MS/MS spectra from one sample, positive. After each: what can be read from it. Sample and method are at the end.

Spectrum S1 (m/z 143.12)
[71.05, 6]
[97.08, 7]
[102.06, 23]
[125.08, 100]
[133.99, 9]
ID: Best ion formula, uncertain: C7H15N2O+. The spectrum may be mixed. RT = 1916 s Energy setting: 35.

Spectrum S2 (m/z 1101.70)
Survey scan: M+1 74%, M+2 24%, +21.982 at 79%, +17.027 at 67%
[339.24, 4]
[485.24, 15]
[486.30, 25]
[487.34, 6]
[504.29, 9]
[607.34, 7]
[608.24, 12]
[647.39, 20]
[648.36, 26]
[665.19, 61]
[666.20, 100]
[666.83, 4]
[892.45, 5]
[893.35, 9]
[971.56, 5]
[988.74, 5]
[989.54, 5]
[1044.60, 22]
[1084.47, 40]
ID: [M+H]+ of C60H92N8O11; a weak lead is Aureobasidin A, CCC(C)C1NC(=O)C2CCCN2C(=O)C(Cc2ccccc2)N(C)C(=O)C(Cc2ccccc2)NC(=O)C(C(C)C)N(C)C(=O)C(C(C)CC)OC(=O)C(C(C)(C)O)N(C)C(=O)C(CC(C)C)NC(=O)C(C(C)C)N(C)C1=O or something close to it. RT = 1978 s Energy setting: 35.
Possible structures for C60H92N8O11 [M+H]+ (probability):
  56% Aureobasidin A, CCC(C)C1NC(=O)C2CCCN2C(=O)C(Cc2ccccc2)N(C)C(=O)C(Cc2ccccc2)NC(=O)C(C(C)C)N(C)C(=O)C(C(C)CC)OC(=O)C(C(C)(C)O)N(C)C(=O)C(CC(C)C)NC(=O)C(C(C)C)N(C)C1=O
  44% not listed

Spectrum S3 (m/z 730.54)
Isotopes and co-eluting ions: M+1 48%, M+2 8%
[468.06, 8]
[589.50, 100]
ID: Best ion formula, uncertain: C40H77NO8P+. This scan alone may not settle the call. RT = 2643 s Energy setting: 35.

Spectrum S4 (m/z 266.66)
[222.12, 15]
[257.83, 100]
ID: Reads as inorganic or metal-containing ion. The spectrum may be mixed. RT = 863 s Energy setting: 35.

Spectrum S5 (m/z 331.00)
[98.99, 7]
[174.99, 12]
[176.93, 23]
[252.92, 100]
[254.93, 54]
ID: Reads as inorganic or metal-containing ion. RT = 2178 s Energy setting: 35.

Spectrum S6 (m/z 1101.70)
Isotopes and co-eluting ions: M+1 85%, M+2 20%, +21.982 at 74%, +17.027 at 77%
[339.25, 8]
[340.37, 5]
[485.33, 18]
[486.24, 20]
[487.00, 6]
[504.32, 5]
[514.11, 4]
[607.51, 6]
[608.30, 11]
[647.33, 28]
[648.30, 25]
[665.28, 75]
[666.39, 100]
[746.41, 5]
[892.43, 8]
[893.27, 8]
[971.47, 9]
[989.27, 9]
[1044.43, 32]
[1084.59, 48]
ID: [M+H]+ of C60H92N8O11; a weak lead is Aureobasidin A, CCC(C)C1NC(=O)C2CCCN2C(=O)C(Cc2ccccc2)N(C)C(=O)C(Cc2ccccc2)NC(=O)C(C(C)C)N(C)C(=O)C(C(C)CC)OC(=O)C(C(C)(C)O)N(C)C(=O)C(CC(C)C)NC(=O)C(C(C)C)N(C)C1=O or something close to it. RT = 1666 s Energy setting: 35.
Possible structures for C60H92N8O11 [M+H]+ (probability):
  56% Aureobasidin A, CCC(C)C1NC(=O)C2CCCN2C(=O)C(Cc2ccccc2)N(C)C(=O)C(Cc2ccccc2)NC(=O)C(C(C)C)N(C)C(=O)C(C(C)CC)OC(=O)C(C(C)(C)O)N(C)C(=O)C(CC(C)C)NC(=O)C(C(C)C)N(C)C1=O
  44% not listed

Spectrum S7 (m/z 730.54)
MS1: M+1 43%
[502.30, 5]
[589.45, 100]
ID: Best ion formula, uncertain: C40H77NO8P+. This scan alone may not settle the call. RT = 2524 s Energy setting: 35.

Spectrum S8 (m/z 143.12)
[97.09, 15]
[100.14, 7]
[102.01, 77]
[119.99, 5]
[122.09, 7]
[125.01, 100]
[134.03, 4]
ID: Best ion formula, uncertain: C7H15N2O+. RT = 981 s Energy setting: 35.

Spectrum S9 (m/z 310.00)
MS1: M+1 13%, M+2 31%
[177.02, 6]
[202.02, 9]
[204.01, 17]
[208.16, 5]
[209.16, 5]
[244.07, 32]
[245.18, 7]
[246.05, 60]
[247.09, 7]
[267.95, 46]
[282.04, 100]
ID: Reads as inorganic or metal-containing ion. This scan alone may not settle the call. RT = 368 s Energy setting: 35.

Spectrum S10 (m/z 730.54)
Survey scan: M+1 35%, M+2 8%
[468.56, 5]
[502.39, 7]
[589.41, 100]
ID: Best ion formula, uncertain: C40H77NO8P+. This scan alone may not settle the call. RT = 2599 s Energy setting: 35.

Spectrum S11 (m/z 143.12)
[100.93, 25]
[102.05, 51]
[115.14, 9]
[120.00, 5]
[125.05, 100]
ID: Best ion formula, uncertain: C7H15N2O+. RT = 814 s Energy setting: 35.

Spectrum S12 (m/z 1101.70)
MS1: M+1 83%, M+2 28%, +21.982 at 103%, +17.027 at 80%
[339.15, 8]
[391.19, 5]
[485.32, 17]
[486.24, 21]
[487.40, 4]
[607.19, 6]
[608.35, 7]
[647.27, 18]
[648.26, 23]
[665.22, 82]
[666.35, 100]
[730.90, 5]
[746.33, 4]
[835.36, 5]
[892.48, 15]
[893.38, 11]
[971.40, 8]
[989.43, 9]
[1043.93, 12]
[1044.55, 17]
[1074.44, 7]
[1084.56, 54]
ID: [M+H]+ of C60H92N8O11; a weak lead is Aureobasidin A, CCC(C)C1NC(=O)C2CCCN2C(=O)C(Cc2ccccc2)N(C)C(=O)C(Cc2ccccc2)NC(=O)C(C(C)C)N(C)C(=O)C(C(C)CC)OC(=O)C(C(C)(C)O)N(C)C(=O)C(CC(C)C)NC(=O)C(C(C)C)N(C)C1=O or something close to it. RT = 2321 s Energy setting: 35.

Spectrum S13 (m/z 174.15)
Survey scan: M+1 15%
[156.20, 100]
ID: Best ion formula, uncertain: C9H20NO2+. This scan alone may not settle the call. RT = 1027 s Energy setting: 35.

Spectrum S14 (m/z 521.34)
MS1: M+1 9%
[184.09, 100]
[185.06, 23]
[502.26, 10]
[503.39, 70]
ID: Tentatively the lipid LPC 18:2 (C26H50NO7P, [M+H]+). What was isolated is the M+1 isotope of that ion. RT = 2329 s Energy setting: 35.

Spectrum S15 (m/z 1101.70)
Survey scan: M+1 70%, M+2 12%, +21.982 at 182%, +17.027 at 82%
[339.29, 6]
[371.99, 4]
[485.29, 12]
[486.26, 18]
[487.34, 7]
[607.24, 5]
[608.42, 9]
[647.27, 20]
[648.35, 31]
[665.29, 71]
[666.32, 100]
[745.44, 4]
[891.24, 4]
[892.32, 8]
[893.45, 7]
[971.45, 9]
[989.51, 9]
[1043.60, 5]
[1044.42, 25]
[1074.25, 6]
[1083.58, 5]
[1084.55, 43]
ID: [M+H]+ of C60H92N8O11; a weak lead is Aureobasidin A, CCC(C)C1NC(=O)C2CCCN2C(=O)C(Cc2ccccc2)N(C)C(=O)C(Cc2ccccc2)NC(=O)C(C(C)C)N(C)C(=O)C(C(C)CC)OC(=O)C(C(C)(C)O)N(C)C(=O)C(CC(C)C)NC(=O)C(C(C)C)N(C)C1=O or something close to it. RT = 2464 s Energy setting: 35.

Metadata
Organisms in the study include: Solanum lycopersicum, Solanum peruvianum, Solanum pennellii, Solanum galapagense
Mass spectrometer: LTQ-FT (Thermo Fisher Scientific)
This injection: cultivar: LA0372; tissue: fruit; organism: Solanum peruvianum
Project: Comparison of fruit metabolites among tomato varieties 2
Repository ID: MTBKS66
